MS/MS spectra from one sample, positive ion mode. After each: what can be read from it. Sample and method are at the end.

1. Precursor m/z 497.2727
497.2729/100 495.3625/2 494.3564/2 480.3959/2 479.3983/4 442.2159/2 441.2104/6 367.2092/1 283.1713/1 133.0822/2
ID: Ion formula C24H42NaO9+; adduct and structure open. This ion alone may not settle the call. tR 302 s.

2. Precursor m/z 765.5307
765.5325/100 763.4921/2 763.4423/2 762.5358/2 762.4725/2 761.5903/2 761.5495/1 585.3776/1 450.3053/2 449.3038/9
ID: Tentative composition C38H78NaO13+. This ion alone may not settle the call. tR 313 s.

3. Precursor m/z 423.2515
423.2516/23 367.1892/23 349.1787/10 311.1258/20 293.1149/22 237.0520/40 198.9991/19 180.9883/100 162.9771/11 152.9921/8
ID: [M+H]+ of C20H39O7P, probably dibutyl 2-dibutoxyphosphorylbutanedioate, CCCCOC(=O)CC(C(=O)OCCCC)P(=O)(OCCCC)OCCCC. Confidence 0.76. tR 296 s.
Candidates for C20H39O7P [M+H]+, with the chance of each: 76% dibutyl 2-dibutoxyphosphorylbutanedioate, CCCCOC(=O)CC(C(=O)OCCCC)P(=O)(OCCCC)OCCCC; 24% not listed
Peaks: m/z 162.9771 C4H4O5P+; m/z 180.9883 C4H6O6P+; m/z 198.9991 C4H8O7P+; m/z 237.0520 C8H14O6P+; m/z 293.1149 C12H22O6P+; m/z 311.1258 C12H24O7P+; m/z 349.1787 C16H30O6P+ (loss of C4H10O); m/z 367.1892 C16H32O7P+ (loss of C4H8); m/z 423.2516 C20H40O7P+ (precursor)

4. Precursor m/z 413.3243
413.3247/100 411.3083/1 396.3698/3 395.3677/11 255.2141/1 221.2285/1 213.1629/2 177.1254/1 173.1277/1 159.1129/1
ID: Tentative composition C22H46NaO5+. This ion alone may not settle the call. tR 301 s.

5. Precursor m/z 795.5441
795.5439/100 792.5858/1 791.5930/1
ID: Tentative composition C39H80NaO14+. This ion alone may not settle the call. tR 289 s.

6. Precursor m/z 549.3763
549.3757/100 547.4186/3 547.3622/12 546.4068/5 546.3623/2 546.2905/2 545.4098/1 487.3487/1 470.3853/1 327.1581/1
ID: Tentative composition C32H53O7+. This scan alone may not settle the call. tR 315 s.

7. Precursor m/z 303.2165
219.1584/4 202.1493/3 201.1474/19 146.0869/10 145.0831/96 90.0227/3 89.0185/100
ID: Ion formula C16H31O5+; adduct and structure open. This scan alone may not settle the call. Much of the strong signal is not assigned to this ion. tR 295 s.

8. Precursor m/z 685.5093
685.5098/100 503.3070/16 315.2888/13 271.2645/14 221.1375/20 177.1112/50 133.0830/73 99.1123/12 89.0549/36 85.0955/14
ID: Ion formula C35H73O12+; adduct and structure open. tR 289 s.

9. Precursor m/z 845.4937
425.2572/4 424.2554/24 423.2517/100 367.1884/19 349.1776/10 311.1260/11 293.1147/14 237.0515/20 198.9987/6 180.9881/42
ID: Tentative composition C40H79O14P2+. Confidence 0.66. tR 296 s.
Peaks: m/z 180.9881 C4H6O6P+; m/z 198.9987 C4H8O7P+

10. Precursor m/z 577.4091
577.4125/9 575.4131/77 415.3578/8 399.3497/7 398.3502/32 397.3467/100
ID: Tentative composition C34H57O7+. This scan alone may not settle the call. tR 306 s.

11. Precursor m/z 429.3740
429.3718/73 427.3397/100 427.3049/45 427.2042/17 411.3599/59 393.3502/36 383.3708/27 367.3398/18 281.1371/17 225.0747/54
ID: Tentative composition C29H49O2+. This scan alone may not settle the call. Much of the strong signal is not assigned to this ion. tR 308 s.

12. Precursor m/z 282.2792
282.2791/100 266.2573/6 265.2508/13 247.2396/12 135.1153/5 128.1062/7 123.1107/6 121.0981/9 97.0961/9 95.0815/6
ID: Probably FA 18:1 amide, C18H35NO, as [M+H]+. tR 313 s.

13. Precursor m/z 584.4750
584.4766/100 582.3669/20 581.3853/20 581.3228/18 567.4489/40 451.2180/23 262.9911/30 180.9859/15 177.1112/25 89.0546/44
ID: Tentative composition C30H66NO9+. This scan alone may not settle the call. tR 317 s.

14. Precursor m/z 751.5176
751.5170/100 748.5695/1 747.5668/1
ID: Ion formula C37H76NaO13+; adduct and structure open. This ion alone may not settle the call. tR 288 s.

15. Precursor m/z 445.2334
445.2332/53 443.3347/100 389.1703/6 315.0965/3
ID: Tentative composition C20H39NaO7P+. Much of the strong signal is not assigned to this ion. tR 297 s.

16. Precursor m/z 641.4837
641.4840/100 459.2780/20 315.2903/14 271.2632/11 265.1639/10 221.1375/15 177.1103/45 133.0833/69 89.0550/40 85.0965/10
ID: Ion formula C33H69O11+; adduct and structure open. Class: Organooxygen compounds. Confidence 0.98. tR 290 s.
Peaks: m/z 177.1103 C8H17O4+; m/z 221.1375 C10H21O5+; m/z 265.1639 C12H25O6+; m/z 271.2632 C17H35O2+; m/z 315.2903 C19H39O3+; m/z 459.2780 C20H43O11+; m/z 641.4840 C33H69O11+ (precursor)

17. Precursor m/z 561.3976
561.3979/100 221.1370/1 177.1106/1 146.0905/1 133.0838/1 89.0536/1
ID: Likely Octaethylene glycol monododecyl ether, CCCCCCCCCCCCOCCOCCOCCOCCOCCOCCOCCOCCO or a close isomer (C28H58O9, [M+Na]+). Confidence 0.77. tR 283 s.
Candidates for C28H58O9 [M+Na]+, with the chance of each: 77% Octaethylene glycol monododecyl ether, CCCCCCCCCCCCOCCOCCOCCOCCOCCOCCOCCOCCO; 23% not listed
Peaks: m/z 133.0838 C6H13O3+; m/z 177.1106 C8H17O4+; m/z 221.1370 C10H21O5+; m/z 561.3979 C28H58NaO9+ (precursor)

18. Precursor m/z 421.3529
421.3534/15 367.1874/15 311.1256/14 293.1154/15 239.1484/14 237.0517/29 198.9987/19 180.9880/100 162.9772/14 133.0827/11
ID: Ion formula C23H49O6+; adduct and structure open. This scan alone may not settle the call. Much of the strong signal is not assigned to this ion. tR 295 s.

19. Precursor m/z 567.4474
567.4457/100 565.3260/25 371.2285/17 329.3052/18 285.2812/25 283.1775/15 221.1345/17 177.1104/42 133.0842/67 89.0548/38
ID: Tentative composition C30H63O9+. tR 317 s.

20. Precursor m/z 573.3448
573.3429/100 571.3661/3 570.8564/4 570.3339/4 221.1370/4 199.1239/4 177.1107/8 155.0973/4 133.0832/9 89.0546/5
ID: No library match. Formula: undetermined. tR 279 s.

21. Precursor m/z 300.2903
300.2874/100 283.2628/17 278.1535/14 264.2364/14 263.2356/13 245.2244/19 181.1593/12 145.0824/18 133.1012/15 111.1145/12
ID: Ion formula C18H38NO2+; adduct and structure open. tR 298 s.

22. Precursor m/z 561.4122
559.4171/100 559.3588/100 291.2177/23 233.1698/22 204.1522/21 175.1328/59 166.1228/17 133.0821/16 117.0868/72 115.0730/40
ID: Tentative composition C34H57O6+. This scan alone may not settle the call. Much of the strong signal is not assigned to this ion. tR 317 s.

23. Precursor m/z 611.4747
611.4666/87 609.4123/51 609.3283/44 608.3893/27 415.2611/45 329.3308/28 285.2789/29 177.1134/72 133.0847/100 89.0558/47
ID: Tentative composition C32H67O10+. tR 316 s.

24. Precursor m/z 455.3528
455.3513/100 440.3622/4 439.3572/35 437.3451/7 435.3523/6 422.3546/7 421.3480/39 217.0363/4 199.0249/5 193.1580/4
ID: Ion formula C30H47O3+; adduct and structure open. This scan alone may not settle the call. tR 318 s.

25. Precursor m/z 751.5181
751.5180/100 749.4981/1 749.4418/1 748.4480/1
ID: Ion formula C37H76NaO13+; adduct and structure open. This ion alone may not settle the call. tR 287 s.

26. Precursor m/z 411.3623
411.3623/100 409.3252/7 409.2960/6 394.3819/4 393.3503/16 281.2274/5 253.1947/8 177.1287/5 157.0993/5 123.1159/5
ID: Tentative composition C29H47O+. tR 315 s.

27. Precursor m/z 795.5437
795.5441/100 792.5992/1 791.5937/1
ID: Tentative composition C39H80NaO14+. This ion alone may not settle the call. tR 288 s.

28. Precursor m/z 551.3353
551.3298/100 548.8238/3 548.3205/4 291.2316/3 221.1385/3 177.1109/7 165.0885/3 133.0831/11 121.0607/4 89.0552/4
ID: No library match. Formula: undetermined. tR 280 s.

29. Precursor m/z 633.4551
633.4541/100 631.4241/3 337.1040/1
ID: Tentative composition C32H66NaO10+. This ion alone may not settle the call. tR 298 s.

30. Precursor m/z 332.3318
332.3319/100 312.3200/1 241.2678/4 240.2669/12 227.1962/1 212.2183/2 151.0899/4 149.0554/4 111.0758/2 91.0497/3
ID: Tentatively Benzyl-dimethyl-tetradecylammonium, CCCCCCCCCCCCCC[N+](C)(C)Cc1ccccc1 or a related isomer (C23H42N, [M]+). tR 305 s.

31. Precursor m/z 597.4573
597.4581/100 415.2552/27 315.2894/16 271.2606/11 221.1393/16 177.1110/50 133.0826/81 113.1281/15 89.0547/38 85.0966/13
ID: Ion C31H65O10+, likely [M+H]+ of C31H64O10; structure open. tR 291 s.

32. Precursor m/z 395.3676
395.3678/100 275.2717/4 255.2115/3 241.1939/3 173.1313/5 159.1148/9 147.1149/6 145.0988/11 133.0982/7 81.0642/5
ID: Tentative composition C29H47+. Confidence 0.88. tR 312 s.
Candidates, with the chance of each: 19% Ikshusterol, CCC(CCC(C)C1CCC2C3C(O)C=C4CC(O)CCC4(C)C3CCC12C)C(C)C as [M+H-2H2O]+; 4% Stigmast-4-ene-3,6-diol, CCC(CCC(C)C1CCC2C3CC(O)C4=CC(O)CCC4(C)C3CCC12C)C(C)C as [M+H-2H2O]+; 4% CCC(CCC(C)C1CCC2C3C=CC4=CC=CCC4(C)C3CCC12C)C(C)C as [M+H]+; 73% not listed
Peaks: m/z 147.1149 C11H15+; m/z 159.1148 C12H15+; m/z 173.1313 C13H17+; m/z 241.1939 C18H25+; m/z 255.2115 C19H27+; m/z 275.2717 C20H35+; m/z 395.3678 C29H47+ (precursor)

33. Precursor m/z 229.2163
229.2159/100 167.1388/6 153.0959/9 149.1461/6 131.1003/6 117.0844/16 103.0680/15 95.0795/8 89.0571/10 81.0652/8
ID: Ion formula C14H29O2+; adduct and structure open. This scan alone may not settle the call. tR 305 s.

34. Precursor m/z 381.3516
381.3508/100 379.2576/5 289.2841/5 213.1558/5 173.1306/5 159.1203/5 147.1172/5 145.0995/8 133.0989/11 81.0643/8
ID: Tentative composition C28H45+. This scan alone may not settle the call. tR 304 s.

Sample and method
Organism: Homo sapiens
Acquired on: maXis
Material: skin
Clinical group: healthy
Title: DrugMetabolism
